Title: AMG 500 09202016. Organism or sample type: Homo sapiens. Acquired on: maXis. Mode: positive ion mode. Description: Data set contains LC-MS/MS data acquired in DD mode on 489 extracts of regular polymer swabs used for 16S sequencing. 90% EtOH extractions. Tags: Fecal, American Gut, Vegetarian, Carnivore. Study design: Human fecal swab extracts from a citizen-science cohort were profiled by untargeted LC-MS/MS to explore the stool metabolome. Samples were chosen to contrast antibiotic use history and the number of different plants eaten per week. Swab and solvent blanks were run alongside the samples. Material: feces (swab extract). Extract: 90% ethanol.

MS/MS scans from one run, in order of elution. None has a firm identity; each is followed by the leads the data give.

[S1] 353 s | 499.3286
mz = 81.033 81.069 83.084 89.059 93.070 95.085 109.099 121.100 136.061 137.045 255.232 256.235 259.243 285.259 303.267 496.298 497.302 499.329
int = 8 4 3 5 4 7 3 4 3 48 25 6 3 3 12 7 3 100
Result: Fragments with one fitting formula: 137.045 C5H5N4O+, 136.061 C5H6N5+, 121.100 C9H13+, 95.085 C7H11+, 93.070 C7H9+, 89.059 C4H9O2+, 81.069 C6H9+. No formula scored well. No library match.

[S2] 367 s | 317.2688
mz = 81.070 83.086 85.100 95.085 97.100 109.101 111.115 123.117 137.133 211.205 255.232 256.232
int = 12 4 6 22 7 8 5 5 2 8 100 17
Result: The ion is C18H37O4+.

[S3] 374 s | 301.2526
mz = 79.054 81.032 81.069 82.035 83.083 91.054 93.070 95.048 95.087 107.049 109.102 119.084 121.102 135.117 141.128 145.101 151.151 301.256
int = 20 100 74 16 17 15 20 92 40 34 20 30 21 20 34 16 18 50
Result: Ion formula probably C21H33O+. (p = 0.84).
Possible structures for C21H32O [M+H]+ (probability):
Allylestrenol, C=CCC1(O)CCC2C3CCC4=CCCCC4C3CCC21C 0.11
C=CC1=CCC2C3CCC4CC(O)CCC4(C)C3CCC12C 0.06
CCC1CCC2C3CCC4CCC=CC4(C=O)C3CCC12C 0.04
not listed 0.79
Fragment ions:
79.054 C6H7+
81.032 C5H5O+
81.069 C6H9+
91.054 C7H7+
93.070 C7H9+
95.048 C6H7O+
107.049 C7H7O+ (loss of C14H26)
135.117 C10H15+ (loss of C11H18O)
145.101 C11H13+ (loss of C10H20O)
